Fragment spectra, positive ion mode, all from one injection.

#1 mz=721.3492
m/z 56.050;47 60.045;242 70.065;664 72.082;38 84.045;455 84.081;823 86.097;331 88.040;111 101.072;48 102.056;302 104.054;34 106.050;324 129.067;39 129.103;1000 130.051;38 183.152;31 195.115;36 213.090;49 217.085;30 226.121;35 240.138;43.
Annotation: Fragments with one fitting formula: 106.050 C3H8NO3+, 102.056 C4H8NO2+, 88.040 C3H6NO2+, 86.097 C5H12N+, 84.081 C5H10N+, 84.045 C4H6NO+, 70.065 C4H8N+, 60.045 C2H6NO+. Formula: undetermined. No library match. Retention time: 139 s.

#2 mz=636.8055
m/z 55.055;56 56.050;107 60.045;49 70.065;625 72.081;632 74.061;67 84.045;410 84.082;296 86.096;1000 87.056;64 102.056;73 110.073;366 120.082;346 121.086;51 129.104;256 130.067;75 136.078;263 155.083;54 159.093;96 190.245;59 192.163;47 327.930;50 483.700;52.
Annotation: Fragments with one fitting formula: 102.056 C4H8NO2+, 87.056 C3H7N2O+, 86.096 C5H12N+, 84.082 C5H10N+, 84.045 C4H6NO+, 74.061 C3H8NO+, 72.081 C4H10N+, 70.065 C4H8N+, 56.050 C3H6N+, 55.055 C4H7+. Formula: undetermined. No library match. Retention time: 233 s.

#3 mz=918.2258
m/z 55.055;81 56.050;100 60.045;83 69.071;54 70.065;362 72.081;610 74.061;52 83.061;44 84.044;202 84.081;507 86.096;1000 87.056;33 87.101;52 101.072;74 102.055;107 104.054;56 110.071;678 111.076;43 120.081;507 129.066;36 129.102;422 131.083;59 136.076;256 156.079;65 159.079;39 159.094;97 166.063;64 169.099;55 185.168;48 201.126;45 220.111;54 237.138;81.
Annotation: Fragments with one fitting formula: 120.081 C8H10N+, 102.055 C4H8NO2+, 101.072 C4H9N2O+, 86.096 C5H12N+, 84.081 C5H10N+, 84.044 C4H6NO+, 74.061 C3H8NO+, 72.081 C4H10N+, 70.065 C4H8N+, 69.071 C5H9+, 60.045 C2H6NO+, 56.050 C3H6N+, 55.055 C4H7+. Formula: undetermined. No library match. Retention time: 239 s.

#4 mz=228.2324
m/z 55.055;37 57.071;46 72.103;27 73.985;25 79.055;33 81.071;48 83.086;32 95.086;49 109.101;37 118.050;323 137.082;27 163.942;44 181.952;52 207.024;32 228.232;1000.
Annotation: Ion formula probably C14H30NO+. Retention time: 269 s.

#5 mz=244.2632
m/z 53.035;17 57.071;126 [C4H9+ loss of C11H25NO] 62.061;104 [C2H8NO+ loss of C13H26] 69.071;26 [C5H9+ loss of C10H25NO] 71.086;47 [C5H11+ loss of C10H23NO] 76.040;17 83.050;21 84.961;18 85.102;19 [C6H13+ loss of C9H21NO] 95.086;35 [C7H11+ loss of C8H23NO] 97.065;17 115.982;18 121.102;21 135.118;37 153.129;23 166.200;22 226.255;42 244.263;1000 [C15H34NO+ (precursor)].
Annotation: Ion C15H34NO+, likely [M+H]+ of C15H33NO; structure open. Retention time: 284 s.
Ranked candidates for C15H33NO [M+H]+: 2-(tridecan-2-ylamino)ethanol, CCCCCCCCCCCC(C)NCCO: 13% | not listed: 87%

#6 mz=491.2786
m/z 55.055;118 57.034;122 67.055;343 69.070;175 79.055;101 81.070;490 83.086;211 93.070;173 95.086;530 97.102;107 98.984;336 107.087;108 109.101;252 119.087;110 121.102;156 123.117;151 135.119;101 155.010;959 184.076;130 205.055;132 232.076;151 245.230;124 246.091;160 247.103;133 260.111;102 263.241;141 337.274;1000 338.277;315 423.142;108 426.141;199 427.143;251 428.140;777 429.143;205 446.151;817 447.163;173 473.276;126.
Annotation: Fragments with one fitting formula: 123.117 C9H15+, 121.102 C9H13+, 109.101 C8H13+, 107.087 C8H11+, 97.102 C7H13+, 95.086 C7H11+, 93.070 C7H9+, 83.086 C6H11+, 81.070 C6H9+, 79.055 C6H7+, 69.070 C5H9+, 67.055 C5H7+, 57.034 C3H5O+, 55.055 C4H7+. Formula: undetermined. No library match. Retention time: 318 s.

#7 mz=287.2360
m/z 57.070;629 [C4H9+] 67.055;128 [C5H7+] 69.071;197 [C5H9+] 71.086;532 [C5H11+] 79.055;84 [C6H7+] 81.071;228 [C6H9+] 85.101;369 [C6H13+] 88.077;202 89.061;215 91.055;140 [C7H7+ loss of C13H24O] 93.071;110 [C7H9+ loss of C13H22O] 95.086;275 [C7H11+ loss of C13H20O] 97.102;107 [C7H13+ loss of C13H18O] 105.070;241 [C8H9+ loss of C12H22O] 106.088;264 107.071;245 107.087;115 [C8H11+ loss of C12H20O] 109.103;132 119.086;255 [C9H11+ loss of C11H20O] 121.103;173 123.118;110 [C9H15+ loss of C11H16O] 131.086;208 [C10H11+ loss of C10H20O] 133.103;260 135.119;115 147.119;168 161.135;99 171.119;134 180.081;675 181.089;556 185.136;129 189.167;162 191.180;200 [C14H23+ loss of C6H8O] 198.116;515 203.180;342 [C15H23+ loss of C5H8O] 269.226;423 [C20H29+ loss of H2O] 287.237;1000 [C20H31O+ (precursor)].
Annotation: Ion C20H31O+, likely [M+H-H2O]+ of C20H32O2; structure open. A better scan would help confirm this. Retention time: 337 s.

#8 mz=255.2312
m/z 55.055;107 [C4H7+] 57.070;584 [C4H9+ loss of C12H22O2] 67.055;71 [C5H7+ loss of C11H24O2] 69.070;261 [C5H9+ loss of C11H22O2] 71.049;46 [C4H7O+ loss of C12H24O] 71.086;325 [C5H11+ loss of C11H20O2] 74.060;235 81.070;146 [C6H9+ loss of C10H22O2] 83.086;262 [C6H11+ loss of C10H20O2] 85.101;152 [C6H13+ loss of C10H18O2] 88.076;1000 93.070;92 [C7H9+ loss of C9H22O2] 95.086;149 [C7H11+ loss of C9H20O2] 97.065;94 [C6H9O+ loss of C10H22O] 97.101;185 [C7H13+ loss of C9H18O2] 100.076;54 102.091;609 107.086;93 [C8H11+ loss of C8H20O2] 109.101;95 [C8H13+ loss of C8H18O2] 111.081;68 [C7H11O+ loss of C9H20O] 111.117;49 [C8H15+ loss of C8H16O2] 116.107;203 121.101;128 [C9H13+ loss of C7H18O2] 123.117;43 [C9H15+ loss of C7H16O2] 125.096;66 [C8H13O+ loss of C8H18O] 130.123;82 135.117;155 [C10H15+ loss of C6H16O2] 139.112;57 [C9H15O+ loss of C7H16O] 144.138;46 149.133;119 153.127;39 158.154;42 163.148;64 172.170;34 219.211;107 [C16H27+ loss of 2 H2O] 237.221;54 [C16H29O+ loss of H2O].
Annotation: The ion is C16H31O2+. A better scan would help confirm this. Retention time: 341 s.

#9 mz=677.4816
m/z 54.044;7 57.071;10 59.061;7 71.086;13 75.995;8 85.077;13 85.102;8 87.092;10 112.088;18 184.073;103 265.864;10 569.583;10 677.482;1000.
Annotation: Fragments with one fitting formula: 87.092 C4H11N2+, 85.102 C6H13+, 85.077 C4H9N2+, 71.086 C5H11+, 59.061 C2H7N2+, 57.071 C4H9+. Formula: undetermined. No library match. Retention time: 345 s.

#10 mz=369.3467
m/z 71.086;45 [C5H11+] 85.076;1000 [C4H9N2+] 86.080;63 111.045;39 129.056;45 147.067;57 147.119;55.
Annotation: Ion formula probably C22H45N2O2+. Retention time: 363 s.
Ranked candidates for C22H44N2O2 [M+H]+: CCCCCCCCCCCCCCCCCC(=O)NCCCC(N)=O (in silico): 17% | not listed: 83%

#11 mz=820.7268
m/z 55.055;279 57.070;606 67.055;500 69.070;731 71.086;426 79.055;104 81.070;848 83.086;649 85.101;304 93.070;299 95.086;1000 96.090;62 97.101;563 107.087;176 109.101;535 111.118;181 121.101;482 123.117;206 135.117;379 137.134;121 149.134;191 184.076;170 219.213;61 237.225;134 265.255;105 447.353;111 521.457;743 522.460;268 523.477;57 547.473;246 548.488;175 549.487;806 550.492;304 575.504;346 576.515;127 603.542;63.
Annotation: Fragments with one fitting formula: 135.117 C10H15+, 123.117 C9H15+, 121.101 C9H13+, 109.101 C8H13+, 107.087 C8H11+, 97.101 C7H13+, 95.086 C7H11+, 93.070 C7H9+, 85.101 C6H13+, 83.086 C6H11+, 81.070 C6H9+, 79.055 C6H7+, 71.086 C5H11+, 69.070 C5H9+, 67.055 C5H7+, 57.070 C4H9+, 55.055 C4H7+. Formula: undetermined. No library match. Retention time: 387 s.

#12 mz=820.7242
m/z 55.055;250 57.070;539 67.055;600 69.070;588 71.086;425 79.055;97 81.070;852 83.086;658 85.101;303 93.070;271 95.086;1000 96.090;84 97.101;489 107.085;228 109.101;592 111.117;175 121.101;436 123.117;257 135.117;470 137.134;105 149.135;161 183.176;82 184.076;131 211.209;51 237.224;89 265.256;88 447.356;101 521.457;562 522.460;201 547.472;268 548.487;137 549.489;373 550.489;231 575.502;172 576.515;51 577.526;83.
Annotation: Fragments with one fitting formula: 135.117 C10H15+, 123.117 C9H15+, 121.101 C9H13+, 111.117 C8H15+, 109.101 C8H13+, 107.085 C8H11+, 97.101 C7H13+, 95.086 C7H11+, 93.070 C7H9+, 85.101 C6H13+, 83.086 C6H11+, 81.070 C6H9+, 79.055 C6H7+, 71.086 C5H11+, 69.070 C5H9+, 67.055 C5H7+, 57.070 C4H9+, 55.055 C4H7+. Formula: undetermined. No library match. Retention time: 411 s.

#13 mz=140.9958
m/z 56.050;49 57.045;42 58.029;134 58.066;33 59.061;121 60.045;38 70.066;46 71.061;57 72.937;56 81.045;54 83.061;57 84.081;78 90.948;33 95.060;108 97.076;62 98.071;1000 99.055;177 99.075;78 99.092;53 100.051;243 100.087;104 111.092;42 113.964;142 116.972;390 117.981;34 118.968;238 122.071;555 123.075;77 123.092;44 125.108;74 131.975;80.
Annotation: Formula: undetermined. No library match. Retention time: 434 s.

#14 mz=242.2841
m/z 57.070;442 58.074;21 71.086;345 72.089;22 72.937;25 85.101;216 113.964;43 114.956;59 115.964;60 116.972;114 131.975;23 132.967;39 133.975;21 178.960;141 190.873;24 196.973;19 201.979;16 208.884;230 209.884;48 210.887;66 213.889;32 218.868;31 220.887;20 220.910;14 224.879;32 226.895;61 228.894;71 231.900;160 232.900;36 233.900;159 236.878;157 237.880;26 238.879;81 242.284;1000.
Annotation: The ion is C16H36N+. Retention time: 467 s.

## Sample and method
Organism or sample type: Mus musculus
Mass spectrometer: Q-Exactive
Study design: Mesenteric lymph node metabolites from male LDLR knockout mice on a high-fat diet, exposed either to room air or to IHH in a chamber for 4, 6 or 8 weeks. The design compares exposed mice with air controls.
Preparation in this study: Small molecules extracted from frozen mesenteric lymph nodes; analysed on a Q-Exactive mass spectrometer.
Run details: time: 6 weeks; material: mesenteric lymph node; genotype: LDLR knockout; medium: high-fat diet; treatment: IHH exposure in chamber; latitude and longitude as deposited: 32.84 N, 117.26 W
Study: Mouse Mesenteric Lymph Node Metabolites
